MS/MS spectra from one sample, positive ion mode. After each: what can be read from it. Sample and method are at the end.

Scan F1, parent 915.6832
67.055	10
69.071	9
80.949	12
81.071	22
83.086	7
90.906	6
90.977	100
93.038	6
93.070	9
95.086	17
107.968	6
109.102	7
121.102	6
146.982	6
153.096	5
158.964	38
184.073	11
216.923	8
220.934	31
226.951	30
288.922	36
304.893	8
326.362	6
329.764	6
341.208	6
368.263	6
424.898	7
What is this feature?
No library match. No confident formula. By mass alone: 109.102 C8H13+, 95.086 C7H11+, 93.070 C7H9+, 83.086 C6H11+, 81.071 C6H9+, 69.071 C5H9+. tR 25.2 min.

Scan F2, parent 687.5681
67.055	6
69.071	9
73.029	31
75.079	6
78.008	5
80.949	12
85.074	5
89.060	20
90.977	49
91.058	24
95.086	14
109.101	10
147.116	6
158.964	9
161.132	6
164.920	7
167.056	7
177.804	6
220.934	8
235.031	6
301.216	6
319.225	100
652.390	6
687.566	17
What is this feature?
Probably CE 18:2;O, C45H76O3, as [M+Na]+. Confidence 0.73. tR 25.5 min.

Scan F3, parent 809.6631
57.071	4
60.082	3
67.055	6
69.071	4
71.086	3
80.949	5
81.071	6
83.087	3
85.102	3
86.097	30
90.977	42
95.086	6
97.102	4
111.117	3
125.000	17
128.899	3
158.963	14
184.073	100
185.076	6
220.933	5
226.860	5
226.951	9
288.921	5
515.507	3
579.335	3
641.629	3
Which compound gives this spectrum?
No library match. No confident formula. By mass alone: 95.086 C7H11+, 86.097 C5H12N+, 81.071 C6H9+. tR 24.7 min.

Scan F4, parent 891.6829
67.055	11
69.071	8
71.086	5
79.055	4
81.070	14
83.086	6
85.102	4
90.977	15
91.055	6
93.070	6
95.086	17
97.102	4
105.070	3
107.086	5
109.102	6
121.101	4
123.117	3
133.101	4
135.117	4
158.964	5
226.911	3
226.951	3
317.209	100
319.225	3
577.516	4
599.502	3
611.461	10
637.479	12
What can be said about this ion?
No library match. No confident formula. By mass alone: 109.102 C8H13+, 95.086 C7H11+, 93.070 C7H9+, 91.055 C7H7+, 83.086 C6H11+, 81.070 C6H9+, 71.086 C5H11+, 69.071 C5H9+. tR 25.4 min.

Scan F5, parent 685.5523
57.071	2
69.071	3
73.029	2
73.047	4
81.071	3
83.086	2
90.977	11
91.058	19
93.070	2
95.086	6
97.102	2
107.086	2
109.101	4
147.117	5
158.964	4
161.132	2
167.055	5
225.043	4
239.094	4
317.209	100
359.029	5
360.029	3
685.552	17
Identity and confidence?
Ion C45H74NaO3+, likely [M+Na]+ of C45H74O3; structure open. tR 25.2 min.

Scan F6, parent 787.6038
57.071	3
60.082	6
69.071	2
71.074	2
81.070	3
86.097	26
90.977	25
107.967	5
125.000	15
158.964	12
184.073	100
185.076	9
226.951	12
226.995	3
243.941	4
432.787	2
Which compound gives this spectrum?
The ion is C44H85NO8P+. Likely class: Glycerophospholipids. What was isolated is the M+1 isotope of that ion. Confidence 0.97. tR 25.5 min.

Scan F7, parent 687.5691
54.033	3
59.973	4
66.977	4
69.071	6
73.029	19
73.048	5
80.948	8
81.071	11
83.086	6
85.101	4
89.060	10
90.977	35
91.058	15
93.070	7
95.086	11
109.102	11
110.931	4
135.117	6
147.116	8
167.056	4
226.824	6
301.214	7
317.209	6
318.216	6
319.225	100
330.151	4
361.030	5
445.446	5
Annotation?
The ion is C45H76NaO3+. tR 24.7 min.

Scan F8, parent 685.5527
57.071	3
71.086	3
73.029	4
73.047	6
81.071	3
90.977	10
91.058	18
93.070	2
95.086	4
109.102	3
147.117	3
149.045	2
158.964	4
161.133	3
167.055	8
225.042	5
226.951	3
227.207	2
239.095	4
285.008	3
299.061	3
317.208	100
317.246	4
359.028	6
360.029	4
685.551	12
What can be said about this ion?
Ion C45H74NaO3+, likely [M+Na]+ of C45H74O3; structure open. tR 25.0 min.

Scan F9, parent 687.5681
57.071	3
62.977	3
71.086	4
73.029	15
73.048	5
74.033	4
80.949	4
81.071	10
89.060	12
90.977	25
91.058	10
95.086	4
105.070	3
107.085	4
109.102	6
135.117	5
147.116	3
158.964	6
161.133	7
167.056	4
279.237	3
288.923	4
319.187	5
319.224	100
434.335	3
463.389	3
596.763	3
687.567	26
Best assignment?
The ion is C45H76NaO3+. tR 25.4 min.

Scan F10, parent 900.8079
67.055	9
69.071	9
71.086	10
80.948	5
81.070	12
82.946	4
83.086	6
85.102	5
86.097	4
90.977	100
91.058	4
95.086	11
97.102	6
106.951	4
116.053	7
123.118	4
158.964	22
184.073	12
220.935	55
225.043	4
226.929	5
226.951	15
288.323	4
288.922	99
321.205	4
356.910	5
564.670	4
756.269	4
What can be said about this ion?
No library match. No confident formula. By mass alone: 97.102 C7H13+, 95.086 C7H11+, 83.086 C6H11+, 81.070 C6H9+, 71.086 C5H11+, 69.071 C5H9+, 67.055 C5H7+. tR 24.6 min.

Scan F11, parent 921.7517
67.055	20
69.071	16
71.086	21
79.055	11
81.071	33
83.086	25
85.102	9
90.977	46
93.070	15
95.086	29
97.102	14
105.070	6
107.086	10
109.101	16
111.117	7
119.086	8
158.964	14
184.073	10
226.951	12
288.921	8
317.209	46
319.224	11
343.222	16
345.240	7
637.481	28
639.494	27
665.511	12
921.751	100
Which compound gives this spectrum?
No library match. No confident formula. By mass alone: 109.101 C8H13+, 97.102 C7H13+, 95.086 C7H11+, 93.070 C7H9+, 83.086 C6H11+, 81.071 C6H9+, 69.071 C5H9+, 67.055 C5H7+. tR 24.7 min.

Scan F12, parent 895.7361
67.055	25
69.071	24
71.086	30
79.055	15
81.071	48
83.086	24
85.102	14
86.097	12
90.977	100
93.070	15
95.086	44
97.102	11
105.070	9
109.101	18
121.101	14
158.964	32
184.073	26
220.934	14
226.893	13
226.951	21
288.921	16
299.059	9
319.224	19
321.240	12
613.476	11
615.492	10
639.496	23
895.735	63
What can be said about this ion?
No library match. No confident formula. By mass alone: 109.101 C8H13+, 95.086 C7H11+, 83.086 C6H11+, 81.071 C6H9+, 79.055 C6H7+, 71.086 C5H11+, 69.071 C5H9+, 67.055 C5H7+. tR 24.6 min.

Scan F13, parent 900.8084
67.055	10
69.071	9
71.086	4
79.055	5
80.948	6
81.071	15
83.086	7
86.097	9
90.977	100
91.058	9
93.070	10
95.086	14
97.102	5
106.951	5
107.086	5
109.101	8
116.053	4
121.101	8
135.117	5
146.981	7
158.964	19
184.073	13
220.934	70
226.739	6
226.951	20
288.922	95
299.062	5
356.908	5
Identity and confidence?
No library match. No confident formula. By mass alone: 109.101 C8H13+, 107.086 C8H11+, 97.102 C7H13+, 95.086 C7H11+, 93.070 C7H9+, 86.097 C5H12N+, 69.071 C5H9+, 67.055 C5H7+. tR 24.5 min.

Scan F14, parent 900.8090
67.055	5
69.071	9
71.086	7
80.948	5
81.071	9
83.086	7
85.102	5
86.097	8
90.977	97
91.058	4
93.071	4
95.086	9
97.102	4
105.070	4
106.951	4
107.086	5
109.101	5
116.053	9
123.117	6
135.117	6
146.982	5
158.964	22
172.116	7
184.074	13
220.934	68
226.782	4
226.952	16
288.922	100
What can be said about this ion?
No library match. No confident formula. By mass alone: 109.101 C8H13+, 107.086 C8H11+, 95.086 C7H11+, 86.097 C5H12N+, 83.086 C6H11+, 81.071 C6H9+, 69.071 C5H9+. tR 24.7 min.

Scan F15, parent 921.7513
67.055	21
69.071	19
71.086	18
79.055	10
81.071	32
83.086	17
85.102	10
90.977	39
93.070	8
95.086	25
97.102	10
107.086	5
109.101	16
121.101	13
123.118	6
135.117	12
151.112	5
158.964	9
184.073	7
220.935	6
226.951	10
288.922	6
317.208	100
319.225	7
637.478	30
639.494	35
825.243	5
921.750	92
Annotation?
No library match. No confident formula. By mass alone: 109.101 C8H13+, 97.102 C7H13+, 95.086 C7H11+, 83.086 C6H11+, 81.071 C6H9+, 79.055 C6H7+, 71.086 C5H11+, 67.055 C5H7+. tR 24.9 min.

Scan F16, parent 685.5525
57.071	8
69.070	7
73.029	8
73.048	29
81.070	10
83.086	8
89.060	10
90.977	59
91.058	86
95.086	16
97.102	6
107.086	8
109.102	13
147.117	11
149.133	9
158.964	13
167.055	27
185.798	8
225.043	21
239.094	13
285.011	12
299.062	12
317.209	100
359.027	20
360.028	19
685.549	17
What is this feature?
Ion C45H74NaO3+, likely [M+Na]+ of C45H74O3; structure open. Much of the strong signal is not assigned to this ion. tR 24.9 min.

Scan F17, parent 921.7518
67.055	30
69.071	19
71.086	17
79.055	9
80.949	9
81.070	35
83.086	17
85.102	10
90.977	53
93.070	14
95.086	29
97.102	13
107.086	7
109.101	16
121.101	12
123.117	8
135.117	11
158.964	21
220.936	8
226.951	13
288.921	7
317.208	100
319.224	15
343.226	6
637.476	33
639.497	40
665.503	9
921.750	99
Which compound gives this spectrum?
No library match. No confident formula. By mass alone: 109.101 C8H13+, 97.102 C7H13+, 95.086 C7H11+, 93.070 C7H9+, 85.102 C6H13+, 83.086 C6H11+, 81.070 C6H9+, 69.071 C5H9+. tR 24.8 min.

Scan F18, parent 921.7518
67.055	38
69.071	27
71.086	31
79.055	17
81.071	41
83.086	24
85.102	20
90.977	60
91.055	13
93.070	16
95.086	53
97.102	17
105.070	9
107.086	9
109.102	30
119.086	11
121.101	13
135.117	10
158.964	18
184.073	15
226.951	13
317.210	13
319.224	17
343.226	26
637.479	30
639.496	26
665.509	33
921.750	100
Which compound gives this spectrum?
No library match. No confident formula. By mass alone: 109.102 C8H13+, 95.086 C7H11+, 85.102 C6H13+, 83.086 C6H11+, 81.071 C6H9+, 71.086 C5H11+, 69.071 C5H9+, 67.055 C5H7+. tR 24.7 min.

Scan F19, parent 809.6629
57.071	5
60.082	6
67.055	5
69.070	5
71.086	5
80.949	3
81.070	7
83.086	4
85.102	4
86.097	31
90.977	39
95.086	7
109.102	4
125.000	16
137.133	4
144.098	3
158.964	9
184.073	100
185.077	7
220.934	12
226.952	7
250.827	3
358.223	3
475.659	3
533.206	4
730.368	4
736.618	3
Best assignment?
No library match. No confident formula. By mass alone: 95.086 C7H11+, 86.097 C5H12N+, 81.070 C6H9+. tR 24.8 min.

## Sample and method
Source given for the study: Homo sapiens
Instrument: Q Exactive Plus
Study: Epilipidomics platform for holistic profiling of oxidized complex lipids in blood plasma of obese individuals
